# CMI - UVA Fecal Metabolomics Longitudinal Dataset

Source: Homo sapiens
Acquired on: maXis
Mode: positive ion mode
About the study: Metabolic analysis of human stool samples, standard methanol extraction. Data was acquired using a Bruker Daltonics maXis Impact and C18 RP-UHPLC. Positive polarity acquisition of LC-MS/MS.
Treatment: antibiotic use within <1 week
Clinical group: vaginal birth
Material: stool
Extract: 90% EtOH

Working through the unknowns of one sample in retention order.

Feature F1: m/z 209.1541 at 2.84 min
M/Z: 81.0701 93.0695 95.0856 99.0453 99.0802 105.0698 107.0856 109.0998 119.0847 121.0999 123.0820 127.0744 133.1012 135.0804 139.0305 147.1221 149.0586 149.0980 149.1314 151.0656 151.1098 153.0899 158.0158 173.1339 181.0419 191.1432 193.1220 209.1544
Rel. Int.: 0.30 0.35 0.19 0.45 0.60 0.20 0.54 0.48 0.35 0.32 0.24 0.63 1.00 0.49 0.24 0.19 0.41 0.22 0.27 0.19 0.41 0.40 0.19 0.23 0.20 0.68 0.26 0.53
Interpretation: The ion is C13H21O2+.

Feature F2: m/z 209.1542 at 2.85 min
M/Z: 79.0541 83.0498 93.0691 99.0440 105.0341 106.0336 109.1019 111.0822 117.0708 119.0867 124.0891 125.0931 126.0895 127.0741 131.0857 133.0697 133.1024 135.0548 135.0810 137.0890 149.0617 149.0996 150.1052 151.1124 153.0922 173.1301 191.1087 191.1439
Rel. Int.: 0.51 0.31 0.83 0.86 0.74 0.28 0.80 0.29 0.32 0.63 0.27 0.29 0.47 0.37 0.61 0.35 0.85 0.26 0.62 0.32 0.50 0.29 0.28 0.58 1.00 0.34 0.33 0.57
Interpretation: Mass differences fit H2O to 191.1439, C4H8 to 153.0922. Low-mass fragments fit 151.1124 C10H15O+, 135.0810 C9H11O+, 109.1019 C8H13+, 99.0440 C5H7O2+, 83.0498 C5H7O+, 79.0541 C6H7+.

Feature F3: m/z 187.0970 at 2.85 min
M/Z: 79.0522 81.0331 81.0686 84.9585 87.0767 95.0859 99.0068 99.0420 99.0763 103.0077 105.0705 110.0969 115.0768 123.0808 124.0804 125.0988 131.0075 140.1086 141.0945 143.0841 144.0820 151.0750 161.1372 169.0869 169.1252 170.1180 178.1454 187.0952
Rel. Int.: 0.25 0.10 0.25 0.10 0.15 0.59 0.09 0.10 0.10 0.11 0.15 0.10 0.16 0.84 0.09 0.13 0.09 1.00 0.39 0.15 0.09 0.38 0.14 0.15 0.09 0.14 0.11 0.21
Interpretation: Likely formula C9H14O4 ([M+H]+, ion C9H15O4+).

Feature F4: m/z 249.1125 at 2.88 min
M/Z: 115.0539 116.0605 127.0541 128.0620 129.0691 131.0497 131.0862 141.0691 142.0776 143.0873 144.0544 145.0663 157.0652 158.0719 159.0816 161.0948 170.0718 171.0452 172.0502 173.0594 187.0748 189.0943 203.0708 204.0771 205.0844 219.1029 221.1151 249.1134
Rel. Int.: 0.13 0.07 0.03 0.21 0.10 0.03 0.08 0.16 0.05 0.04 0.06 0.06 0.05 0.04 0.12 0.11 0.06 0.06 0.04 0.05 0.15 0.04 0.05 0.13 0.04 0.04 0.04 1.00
label: [C9H7+ (C5H10O4 lost)] - [C10H7+ (C4H10O4 lost)] [C10H8+•] [C10H9+ (C4H8O4 lost)] [C9H7O+ (C5H10O3 lost)] [C10H11+ (C4H6O4 lost)] [C11H9+ (C3H8O4 lost)] [C11H10+•] - - - [C11H9O+ (C3H8O3 lost)] [C11H10O+•] [C11H11O+ (C3H6O3 lost)] - - [C11H7O2+ (C3H10O2 lost)] - [C11H9O2+ (C3H8O2 lost)] [C12H11O2+ (C2H6O2 lost)] - [C12H11O3+ (C2H6O lost)] - - - - [precursor]
Interpretation: The ion is C14H17O4+. This scan alone may not settle the call.
Structure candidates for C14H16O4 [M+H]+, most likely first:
- COC(=O)C1(C)CCc2cc(OC)ccc2C1=O 0.11
- 7-(methoxymethoxy)-2,2-dimethylchromene-3-carbaldehyde, COCOc1ccc2c(c1)OC(C)(C)C(C=O)=C2 0.06
- COc1cc2c(cc1CC1CO1)C(=O)C(C)OC2 0.05
- not listed 0.78

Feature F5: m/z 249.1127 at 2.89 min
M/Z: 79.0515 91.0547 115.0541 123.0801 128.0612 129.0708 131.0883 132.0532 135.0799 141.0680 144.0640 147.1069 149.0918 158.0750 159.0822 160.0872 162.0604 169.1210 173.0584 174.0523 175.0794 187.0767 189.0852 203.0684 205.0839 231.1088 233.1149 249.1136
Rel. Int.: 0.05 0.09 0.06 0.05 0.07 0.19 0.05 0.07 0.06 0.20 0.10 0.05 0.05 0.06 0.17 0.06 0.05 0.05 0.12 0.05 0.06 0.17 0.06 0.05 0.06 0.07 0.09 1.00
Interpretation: Ion formula probably C14H17O4+.

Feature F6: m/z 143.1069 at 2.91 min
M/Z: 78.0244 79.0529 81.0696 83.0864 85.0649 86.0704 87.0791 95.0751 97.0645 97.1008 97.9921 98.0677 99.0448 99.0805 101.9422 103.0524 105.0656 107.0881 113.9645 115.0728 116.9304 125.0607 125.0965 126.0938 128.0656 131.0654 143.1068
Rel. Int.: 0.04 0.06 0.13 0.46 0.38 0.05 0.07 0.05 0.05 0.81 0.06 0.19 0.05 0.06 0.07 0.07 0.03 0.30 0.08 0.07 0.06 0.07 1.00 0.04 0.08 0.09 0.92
label: - - [C6H9+ (C2H6O2 lost)] [C6H11+ (C2H4O2 lost)] [C5H9O+ (C3H6O lost)] - - - [C6H9O+ (C2H6O lost)] [C7H13+ (CH2O2 lost)] - - [C5H7O2+ (C3H8 lost)] [C6H11O+ (C2H4O lost)] - - - - - - - - [C8H13O+ (H2O lost)] - - - [precursor]
Interpretation: Likely formula C8H14O2 ([M+H]+, ion C8H15O2+).

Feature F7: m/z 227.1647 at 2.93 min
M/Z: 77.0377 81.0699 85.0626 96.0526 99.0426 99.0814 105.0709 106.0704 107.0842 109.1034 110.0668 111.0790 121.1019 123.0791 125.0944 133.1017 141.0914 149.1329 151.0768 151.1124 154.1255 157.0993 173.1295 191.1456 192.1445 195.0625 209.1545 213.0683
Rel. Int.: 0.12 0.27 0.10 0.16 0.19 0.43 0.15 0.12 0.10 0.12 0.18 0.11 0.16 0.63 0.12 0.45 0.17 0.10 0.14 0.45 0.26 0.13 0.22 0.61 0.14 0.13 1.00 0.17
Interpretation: The ion is C13H23O3+.

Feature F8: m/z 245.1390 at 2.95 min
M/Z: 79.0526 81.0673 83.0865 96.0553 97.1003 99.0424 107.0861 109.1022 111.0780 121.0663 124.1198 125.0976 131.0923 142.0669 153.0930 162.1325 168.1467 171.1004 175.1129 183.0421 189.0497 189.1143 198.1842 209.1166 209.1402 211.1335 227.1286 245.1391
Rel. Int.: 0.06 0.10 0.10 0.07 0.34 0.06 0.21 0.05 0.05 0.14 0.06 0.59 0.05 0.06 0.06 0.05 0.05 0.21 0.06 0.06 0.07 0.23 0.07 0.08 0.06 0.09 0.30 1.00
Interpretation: Ion formula probably C12H21O5+.

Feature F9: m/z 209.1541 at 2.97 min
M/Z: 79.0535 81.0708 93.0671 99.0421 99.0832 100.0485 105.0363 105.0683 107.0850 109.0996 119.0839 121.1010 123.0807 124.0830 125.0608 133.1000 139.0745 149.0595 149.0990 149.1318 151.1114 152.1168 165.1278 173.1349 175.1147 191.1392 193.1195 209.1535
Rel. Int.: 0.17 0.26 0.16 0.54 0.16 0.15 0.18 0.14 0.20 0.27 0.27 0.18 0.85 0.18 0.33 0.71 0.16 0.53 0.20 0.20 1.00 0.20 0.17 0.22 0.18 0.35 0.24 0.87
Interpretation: The ion is C13H21O2+. This scan alone may not settle the call.

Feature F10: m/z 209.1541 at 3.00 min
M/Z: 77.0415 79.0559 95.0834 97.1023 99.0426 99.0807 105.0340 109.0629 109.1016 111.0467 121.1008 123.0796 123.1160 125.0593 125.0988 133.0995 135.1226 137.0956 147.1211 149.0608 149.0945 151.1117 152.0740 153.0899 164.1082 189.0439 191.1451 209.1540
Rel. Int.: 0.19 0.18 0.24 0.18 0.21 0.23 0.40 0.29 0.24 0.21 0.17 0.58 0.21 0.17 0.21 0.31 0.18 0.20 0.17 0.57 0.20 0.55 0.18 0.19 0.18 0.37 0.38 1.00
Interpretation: The ion is C13H21O2+.

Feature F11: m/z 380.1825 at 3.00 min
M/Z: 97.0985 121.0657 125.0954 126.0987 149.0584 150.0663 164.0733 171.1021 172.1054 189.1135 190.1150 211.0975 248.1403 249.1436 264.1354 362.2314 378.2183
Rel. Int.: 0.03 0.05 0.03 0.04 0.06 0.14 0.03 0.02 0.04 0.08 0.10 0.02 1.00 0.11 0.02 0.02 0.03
label: - [C8H9O+] - - - [C7H8N3O+] - - - - - - [C13H18N3O2+ (C5H8O4 lost)] - - - -
Interpretation: Tentatively CCCCCC(=O)Cc1cnc2ccn(C3OC(CO)C(O)C3O)c(=O)n12 (C18H25N3O6, [M+H]+).
Structure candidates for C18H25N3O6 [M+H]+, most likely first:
- CCCCCC(=O)Cc1cnc2ccn(C3OC(CO)C(O)C3O)c(=O)n12 0.58
- not listed 0.42

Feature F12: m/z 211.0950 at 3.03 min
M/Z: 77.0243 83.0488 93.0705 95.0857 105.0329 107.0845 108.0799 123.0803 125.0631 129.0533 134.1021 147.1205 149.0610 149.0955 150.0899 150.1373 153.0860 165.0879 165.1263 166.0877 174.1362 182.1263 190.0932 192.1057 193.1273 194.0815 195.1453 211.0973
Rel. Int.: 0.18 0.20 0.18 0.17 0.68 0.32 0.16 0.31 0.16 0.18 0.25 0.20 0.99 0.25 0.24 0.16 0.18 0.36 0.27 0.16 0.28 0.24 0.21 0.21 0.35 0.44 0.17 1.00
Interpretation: Low-mass fragments fit 123.0803 C8H11O+, 95.0857 C7H11+, 83.0488 C5H7O+.

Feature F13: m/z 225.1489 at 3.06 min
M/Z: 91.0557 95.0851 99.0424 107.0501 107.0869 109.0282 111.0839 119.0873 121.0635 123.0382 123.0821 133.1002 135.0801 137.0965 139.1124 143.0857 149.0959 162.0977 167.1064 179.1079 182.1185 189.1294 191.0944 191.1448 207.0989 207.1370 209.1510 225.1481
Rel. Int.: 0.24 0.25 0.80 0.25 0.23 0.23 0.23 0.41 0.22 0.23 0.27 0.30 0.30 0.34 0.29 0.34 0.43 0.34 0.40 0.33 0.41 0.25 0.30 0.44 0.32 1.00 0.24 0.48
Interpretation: Ion formula probably C13H21O3+.

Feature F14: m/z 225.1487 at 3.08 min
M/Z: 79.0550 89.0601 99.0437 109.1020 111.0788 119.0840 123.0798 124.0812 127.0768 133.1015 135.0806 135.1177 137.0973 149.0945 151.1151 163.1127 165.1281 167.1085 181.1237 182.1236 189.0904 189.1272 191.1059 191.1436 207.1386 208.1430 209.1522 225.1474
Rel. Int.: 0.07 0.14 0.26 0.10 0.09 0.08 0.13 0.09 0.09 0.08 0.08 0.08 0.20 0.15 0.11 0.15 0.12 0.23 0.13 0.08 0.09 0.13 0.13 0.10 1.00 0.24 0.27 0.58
label: [C6H7+ (C7H14O3 lost)] - [C5H7O2+ (C8H14O lost)] [C8H13+ (C5H8O3 lost)] - - [C8H11O+ (C5H10O2 lost)] - - [C10H13+ (C3H8O3 lost)] [C9H11O+ (C4H10O2 lost)] [C10H15+ (C3H6O3 lost)] - - - [C11H15O+ (C2H6O2 lost)] [C11H17O+ (C2H4O2 lost)] - - - - [C13H17O+ (2 H2O lost)] - - [C13H19O2+ (H2O lost)] - - [precursor]
Interpretation: The ion is C13H21O3+. This scan alone may not settle the call.

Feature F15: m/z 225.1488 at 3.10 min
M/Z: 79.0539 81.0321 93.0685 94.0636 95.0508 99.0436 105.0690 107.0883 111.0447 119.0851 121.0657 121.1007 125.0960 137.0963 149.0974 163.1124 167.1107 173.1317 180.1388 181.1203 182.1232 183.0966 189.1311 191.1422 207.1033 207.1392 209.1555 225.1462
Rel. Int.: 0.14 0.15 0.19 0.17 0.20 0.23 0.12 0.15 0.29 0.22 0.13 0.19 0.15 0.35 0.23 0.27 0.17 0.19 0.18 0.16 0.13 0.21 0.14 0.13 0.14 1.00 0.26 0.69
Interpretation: Mass differences fit H2O to 207.1392. Low-mass fragments fit 163.1124 C11H15O+, 137.0963 C9H13O+, 125.0960 C8H13O+, 111.0447 C6H7O2+, 79.0539 C6H7+. Formula candidates: C13H21O3+ (score 0.49, explains 21%).
